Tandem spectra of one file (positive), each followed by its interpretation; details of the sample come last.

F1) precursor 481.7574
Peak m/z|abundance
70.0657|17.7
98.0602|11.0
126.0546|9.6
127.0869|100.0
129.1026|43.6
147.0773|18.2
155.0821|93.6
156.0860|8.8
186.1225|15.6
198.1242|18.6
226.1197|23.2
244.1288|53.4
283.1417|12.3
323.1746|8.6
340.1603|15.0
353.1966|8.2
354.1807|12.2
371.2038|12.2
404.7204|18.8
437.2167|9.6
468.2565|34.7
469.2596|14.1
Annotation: Small ions: 155.0821 C7H11N2O2+, 70.0657 C4H8N+. tR 0.7 min.

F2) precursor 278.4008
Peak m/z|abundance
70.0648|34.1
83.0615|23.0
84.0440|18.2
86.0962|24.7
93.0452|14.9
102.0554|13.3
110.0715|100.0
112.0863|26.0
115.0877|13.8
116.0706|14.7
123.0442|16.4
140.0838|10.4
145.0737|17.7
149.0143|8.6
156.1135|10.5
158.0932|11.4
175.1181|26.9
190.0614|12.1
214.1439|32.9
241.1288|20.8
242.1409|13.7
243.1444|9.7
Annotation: Small ions: 70.0648 C4H8N+. tR 0.8 min.

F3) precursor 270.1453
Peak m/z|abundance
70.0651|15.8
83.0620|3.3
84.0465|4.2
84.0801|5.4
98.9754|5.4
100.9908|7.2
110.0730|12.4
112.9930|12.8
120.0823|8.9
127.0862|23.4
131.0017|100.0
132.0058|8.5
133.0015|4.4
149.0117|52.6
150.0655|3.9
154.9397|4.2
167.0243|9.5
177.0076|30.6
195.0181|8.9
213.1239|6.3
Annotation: Ion formula probably C12H20N3O4+. This ion alone may not settle the call. Much of the strong signal is not assigned to this ion. tR 0.8 min.

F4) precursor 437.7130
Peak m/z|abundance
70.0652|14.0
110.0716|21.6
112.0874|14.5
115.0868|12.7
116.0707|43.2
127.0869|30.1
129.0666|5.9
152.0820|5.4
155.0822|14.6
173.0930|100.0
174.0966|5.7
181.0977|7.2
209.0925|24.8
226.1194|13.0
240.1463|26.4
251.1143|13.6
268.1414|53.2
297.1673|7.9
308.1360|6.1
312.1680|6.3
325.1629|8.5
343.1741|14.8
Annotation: Small ions: 152.0820 C7H10N3O+, 116.0707 C5H10NO2+, 115.0868 C5H11N2O+, 70.0652 C4H8N+. tR 0.8 min.

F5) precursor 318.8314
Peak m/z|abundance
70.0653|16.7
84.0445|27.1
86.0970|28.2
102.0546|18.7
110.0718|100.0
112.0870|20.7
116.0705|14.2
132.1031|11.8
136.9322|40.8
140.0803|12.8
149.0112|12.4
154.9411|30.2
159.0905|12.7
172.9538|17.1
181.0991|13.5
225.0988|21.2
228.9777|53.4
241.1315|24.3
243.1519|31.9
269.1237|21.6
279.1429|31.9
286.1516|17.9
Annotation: Small ions: 116.0705 C5H10NO2+, 112.0870 C5H10N3+, 102.0546 C4H8NO2+, 86.0970 C5H12N+, 84.0445 C4H6NO+, 70.0653 C4H8N+. tR 0.8 min.

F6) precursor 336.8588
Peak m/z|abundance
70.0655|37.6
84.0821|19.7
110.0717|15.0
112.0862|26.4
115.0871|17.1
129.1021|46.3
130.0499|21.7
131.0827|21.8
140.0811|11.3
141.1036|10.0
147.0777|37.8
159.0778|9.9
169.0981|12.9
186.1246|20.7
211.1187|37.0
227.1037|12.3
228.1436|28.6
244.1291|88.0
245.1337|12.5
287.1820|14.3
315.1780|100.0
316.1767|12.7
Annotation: Small ions: 130.0499 C5H8NO3+, 115.0871 C5H11N2O+, 70.0655 C4H8N+. tR 0.8 min.

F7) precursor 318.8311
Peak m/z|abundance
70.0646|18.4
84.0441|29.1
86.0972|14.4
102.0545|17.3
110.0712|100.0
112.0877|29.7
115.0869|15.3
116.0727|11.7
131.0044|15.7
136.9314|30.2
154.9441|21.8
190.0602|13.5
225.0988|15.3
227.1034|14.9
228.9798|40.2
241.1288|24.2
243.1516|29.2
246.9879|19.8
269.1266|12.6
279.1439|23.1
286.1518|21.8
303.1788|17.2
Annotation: Small ions: 115.0869 C5H11N2O+, 110.0712 C5H8N3+, 102.0545 C4H8NO2+, 86.0972 C5H12N+, 84.0441 C4H6NO+, 70.0646 C4H8N+. tR 0.8 min.

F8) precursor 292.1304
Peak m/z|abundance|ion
70.0651|2.5|
110.0720|6.2|C5H8N3+
117.0580|4.2|
130.0653|21.8|C9H8N+
132.0810|44.1|C9H10N+
133.0847|5.3|
142.0652|9.6|C10H8N+
144.0822|28.4|
145.0829|2.9|
159.0919|100.0|C10H11N2+
160.0936|7.6|
170.0601|19.2|C11H8NO+
171.0634|2.3|
275.1029|2.7|
Annotation: [M+H]+ of C14H17N3O4; probably Trp-Ser, NC(Cc1c[nH]c2ccccc12)C(=O)NC(CO)C(=O)O or a near isomer. Class: Carboxylic acids and derivatives. tR 0.9 min.
Ranked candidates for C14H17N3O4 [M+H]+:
  Trp-Ser, NC(Cc1c[nH]c2ccccc12)C(=O)NC(CO)C(=O)O (74%)
  something else (26%)

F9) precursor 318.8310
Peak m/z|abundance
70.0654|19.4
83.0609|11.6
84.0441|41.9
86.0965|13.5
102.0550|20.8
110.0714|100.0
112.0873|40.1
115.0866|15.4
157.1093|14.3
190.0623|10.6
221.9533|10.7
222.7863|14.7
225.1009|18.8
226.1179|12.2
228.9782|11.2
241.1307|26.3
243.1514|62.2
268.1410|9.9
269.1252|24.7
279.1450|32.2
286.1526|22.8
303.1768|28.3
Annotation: Small ions: 115.0866 C5H11N2O+, 110.0714 C5H8N3+, 102.0550 C4H8NO2+, 86.0965 C5H12N+, 84.0441 C4H6NO+, 83.0609 C4H7N2+, 70.0654 C4H8N+. tR 1.0 min.

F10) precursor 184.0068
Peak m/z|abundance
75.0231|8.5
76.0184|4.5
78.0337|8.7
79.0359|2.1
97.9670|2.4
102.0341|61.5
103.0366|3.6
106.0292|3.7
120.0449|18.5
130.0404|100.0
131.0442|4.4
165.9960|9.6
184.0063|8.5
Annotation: Composition C7H6NO3S+; not identified further. Much of the strong signal is not assigned to this ion. tR 1.0 min.

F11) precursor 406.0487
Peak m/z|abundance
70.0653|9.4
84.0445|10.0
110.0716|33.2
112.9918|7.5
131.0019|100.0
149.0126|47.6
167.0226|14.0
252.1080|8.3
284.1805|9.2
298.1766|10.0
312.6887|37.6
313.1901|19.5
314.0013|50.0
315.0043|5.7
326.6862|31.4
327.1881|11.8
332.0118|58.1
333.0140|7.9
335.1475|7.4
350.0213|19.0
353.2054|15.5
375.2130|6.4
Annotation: Small ions: 84.0445 C4H6NO+, 70.0653 C4H8N+. tR 1.0 min.

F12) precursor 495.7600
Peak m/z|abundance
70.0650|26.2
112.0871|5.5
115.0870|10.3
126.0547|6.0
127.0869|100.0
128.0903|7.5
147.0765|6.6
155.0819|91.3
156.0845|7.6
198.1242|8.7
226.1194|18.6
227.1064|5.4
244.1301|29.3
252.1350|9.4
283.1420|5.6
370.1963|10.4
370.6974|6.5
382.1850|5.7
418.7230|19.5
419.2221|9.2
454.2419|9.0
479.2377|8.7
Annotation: Small ions: 147.0765 C5H11N2O3+, 115.0870 C5H11N2O+, 112.0871 C5H10N3+, 70.0650 C4H8N+. tR 1.0 min.

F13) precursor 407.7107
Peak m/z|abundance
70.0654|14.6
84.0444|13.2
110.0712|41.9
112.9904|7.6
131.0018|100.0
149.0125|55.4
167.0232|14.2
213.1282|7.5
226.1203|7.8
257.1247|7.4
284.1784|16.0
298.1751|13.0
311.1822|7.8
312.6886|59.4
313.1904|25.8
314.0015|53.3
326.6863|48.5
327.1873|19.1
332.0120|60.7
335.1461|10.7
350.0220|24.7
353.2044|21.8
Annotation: Small ions: 110.0712 C5H8N3+, 84.0444 C4H6NO+, 70.0654 C4H8N+. tR 1.0 min.

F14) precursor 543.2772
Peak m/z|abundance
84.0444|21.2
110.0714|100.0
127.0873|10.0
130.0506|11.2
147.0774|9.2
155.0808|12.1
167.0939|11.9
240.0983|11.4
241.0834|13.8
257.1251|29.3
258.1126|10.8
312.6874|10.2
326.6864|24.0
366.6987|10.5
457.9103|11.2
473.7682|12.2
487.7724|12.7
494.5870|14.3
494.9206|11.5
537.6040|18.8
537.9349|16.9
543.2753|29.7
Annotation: Small ions: 130.0506 C5H8NO3+, 127.0873 C6H11N2O+, 110.0714 C5H8N3+, 84.0444 C4H6NO+. tR 1.0 min.

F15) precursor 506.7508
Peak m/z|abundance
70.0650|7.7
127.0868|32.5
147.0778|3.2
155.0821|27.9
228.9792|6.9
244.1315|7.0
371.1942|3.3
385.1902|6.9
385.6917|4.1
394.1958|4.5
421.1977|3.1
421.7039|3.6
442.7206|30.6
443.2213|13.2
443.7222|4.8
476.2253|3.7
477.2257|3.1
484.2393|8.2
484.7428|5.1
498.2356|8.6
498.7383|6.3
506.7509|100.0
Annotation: Small ions: 70.0650 C4H8N+. tR 1.0 min.

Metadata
Sample origin: Homo sapiens
Mass spectrometer: maXis
Preparation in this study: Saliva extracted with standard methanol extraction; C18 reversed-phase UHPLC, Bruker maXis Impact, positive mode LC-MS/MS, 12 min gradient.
Material: saliva
Time: time point 8
Method: Vials
Treatment: after tooth brushing
Extract: methanol
Data set: SEED - Saliva Metabolomics
Repository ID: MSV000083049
